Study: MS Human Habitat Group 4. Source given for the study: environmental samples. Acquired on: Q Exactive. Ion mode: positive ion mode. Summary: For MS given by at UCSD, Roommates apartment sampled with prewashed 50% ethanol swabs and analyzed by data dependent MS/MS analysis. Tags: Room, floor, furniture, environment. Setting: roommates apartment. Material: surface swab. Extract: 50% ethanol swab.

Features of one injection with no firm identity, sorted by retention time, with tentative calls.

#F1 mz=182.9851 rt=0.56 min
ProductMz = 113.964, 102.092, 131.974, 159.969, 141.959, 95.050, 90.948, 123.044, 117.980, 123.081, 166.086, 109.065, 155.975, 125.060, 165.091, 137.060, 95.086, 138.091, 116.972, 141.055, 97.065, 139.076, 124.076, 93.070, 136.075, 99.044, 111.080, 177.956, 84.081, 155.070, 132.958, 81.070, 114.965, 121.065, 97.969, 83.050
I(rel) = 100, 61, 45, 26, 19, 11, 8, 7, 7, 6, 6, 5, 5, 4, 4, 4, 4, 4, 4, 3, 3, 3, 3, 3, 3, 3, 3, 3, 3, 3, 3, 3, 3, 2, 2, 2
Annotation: Likely iron adduct ion: FeC5H7N2O2+.

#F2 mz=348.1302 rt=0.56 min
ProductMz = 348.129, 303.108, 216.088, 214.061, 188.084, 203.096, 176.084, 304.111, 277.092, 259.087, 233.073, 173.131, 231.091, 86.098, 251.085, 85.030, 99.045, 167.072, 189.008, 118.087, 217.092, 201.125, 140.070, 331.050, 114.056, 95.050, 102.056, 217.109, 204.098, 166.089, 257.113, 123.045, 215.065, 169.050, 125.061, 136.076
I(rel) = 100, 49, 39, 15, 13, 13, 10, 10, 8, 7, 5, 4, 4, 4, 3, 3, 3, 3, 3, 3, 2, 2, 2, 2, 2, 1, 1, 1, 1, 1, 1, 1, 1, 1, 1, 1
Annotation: [M+H]+ of C15H17N5O5, probably Kinetin Riboside, OCC1OC(n2cnc3c(NCc4ccco4)ncnc32)C(O)C1O. A better scan would help confirm this.
Annotated peaks: m/z 118.087 C5H12NO2+; m/z 176.084 C11H12O2+•; m/z 188.084 C12H12O2+•; m/z 214.061 C11H8N3O2+; m/z 216.088 C10H10N5O+ (*n1cnc2c(NCc3ccco3)ncnc21); m/z 277.092 C12H13N4O4+; m/z 303.108 C14H15N4O4+; m/z 348.129 C15H18N5O5+ (precursor)
Structure candidates for C15H17N5O5 [M+H]+, most likely first: Kinetin Riboside, OCC1OC(n2cnc3c(NCc4ccco4)ncnc32)C(O)C1O: 0.79; none of these: 0.21

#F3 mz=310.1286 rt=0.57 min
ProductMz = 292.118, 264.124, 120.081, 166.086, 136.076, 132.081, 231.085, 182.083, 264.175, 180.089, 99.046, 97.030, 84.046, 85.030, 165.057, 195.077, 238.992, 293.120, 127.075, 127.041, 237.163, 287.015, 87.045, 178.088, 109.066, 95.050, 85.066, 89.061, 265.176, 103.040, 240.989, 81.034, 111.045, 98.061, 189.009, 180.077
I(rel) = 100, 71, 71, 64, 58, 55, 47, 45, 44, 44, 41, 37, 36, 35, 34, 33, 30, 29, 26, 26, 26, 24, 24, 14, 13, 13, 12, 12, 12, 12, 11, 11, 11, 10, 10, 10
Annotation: Neutral losses: H2O to 292.118, CH2O2 to 264.124, C5H8O4 to 178.088. Fragments with one fitting formula: 136.076 C8H10NO+, 132.081 C9H10N+, 120.081 C8H10N+.

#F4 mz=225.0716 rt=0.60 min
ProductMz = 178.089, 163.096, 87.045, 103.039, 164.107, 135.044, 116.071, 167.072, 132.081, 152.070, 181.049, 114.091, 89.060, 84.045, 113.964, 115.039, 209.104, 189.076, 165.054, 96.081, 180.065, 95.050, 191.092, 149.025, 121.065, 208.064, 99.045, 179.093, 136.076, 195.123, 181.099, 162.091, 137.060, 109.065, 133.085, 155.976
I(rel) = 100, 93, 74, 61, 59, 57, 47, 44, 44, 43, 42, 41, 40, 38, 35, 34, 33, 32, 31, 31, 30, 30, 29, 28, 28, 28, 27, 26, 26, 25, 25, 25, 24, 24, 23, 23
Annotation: Fragments with one fitting formula: 115.039 C5H7O3+, 99.045 C5H7O2+, 95.050 C6H7O+, 87.045 C4H7O2+, 84.045 C4H6NO+.

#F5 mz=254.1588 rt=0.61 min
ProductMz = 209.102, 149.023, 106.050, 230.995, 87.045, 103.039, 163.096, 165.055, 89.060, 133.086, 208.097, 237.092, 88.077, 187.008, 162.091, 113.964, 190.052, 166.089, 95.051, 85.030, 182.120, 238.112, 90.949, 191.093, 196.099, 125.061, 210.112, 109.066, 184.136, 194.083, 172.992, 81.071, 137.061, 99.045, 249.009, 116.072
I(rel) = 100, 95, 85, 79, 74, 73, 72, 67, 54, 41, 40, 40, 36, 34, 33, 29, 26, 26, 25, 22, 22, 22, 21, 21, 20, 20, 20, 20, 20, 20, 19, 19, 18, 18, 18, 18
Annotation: The ion is C10H24NO6+. A better scan would help confirm this.

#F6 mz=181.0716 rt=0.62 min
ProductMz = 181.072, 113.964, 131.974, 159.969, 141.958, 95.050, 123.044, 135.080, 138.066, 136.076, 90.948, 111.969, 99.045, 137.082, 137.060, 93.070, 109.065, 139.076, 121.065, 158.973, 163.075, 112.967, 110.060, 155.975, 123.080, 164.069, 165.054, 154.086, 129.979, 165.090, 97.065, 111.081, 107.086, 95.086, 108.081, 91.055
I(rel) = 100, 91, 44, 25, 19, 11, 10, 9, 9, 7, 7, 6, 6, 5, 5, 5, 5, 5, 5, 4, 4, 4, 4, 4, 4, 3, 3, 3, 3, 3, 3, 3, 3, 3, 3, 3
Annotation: Tentative composition C7H9N4O2+. Much of the strong signal is not assigned to this ion.

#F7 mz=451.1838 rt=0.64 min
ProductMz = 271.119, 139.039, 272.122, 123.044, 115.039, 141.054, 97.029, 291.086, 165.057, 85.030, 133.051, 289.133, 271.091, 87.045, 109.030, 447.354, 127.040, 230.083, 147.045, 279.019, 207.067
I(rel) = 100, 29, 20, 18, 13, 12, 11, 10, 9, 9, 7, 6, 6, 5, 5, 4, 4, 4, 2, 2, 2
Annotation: Fragments with one fitting formula: 133.051 C6H5N4+, 123.044 C7H7O2+, 115.039 C5H7O3+, 97.029 C5H5O2+.

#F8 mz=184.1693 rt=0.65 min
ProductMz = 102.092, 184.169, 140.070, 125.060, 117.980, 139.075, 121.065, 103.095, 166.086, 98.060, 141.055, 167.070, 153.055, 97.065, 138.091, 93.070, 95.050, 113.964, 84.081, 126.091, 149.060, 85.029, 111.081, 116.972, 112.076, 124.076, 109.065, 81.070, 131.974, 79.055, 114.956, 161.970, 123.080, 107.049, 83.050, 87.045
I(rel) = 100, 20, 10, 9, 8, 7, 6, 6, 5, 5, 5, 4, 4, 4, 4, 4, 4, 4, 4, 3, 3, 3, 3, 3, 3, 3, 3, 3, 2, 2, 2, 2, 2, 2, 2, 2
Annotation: Ion C11H22NO+, likely [M+H]+ of C11H21NO; structure open.
Annotated peaks: m/z 97.065 C6H9O+; m/z 98.060 C5H8NO+; m/z 102.092 C5H12NO+; m/z 184.169 C11H22NO+ (precursor)
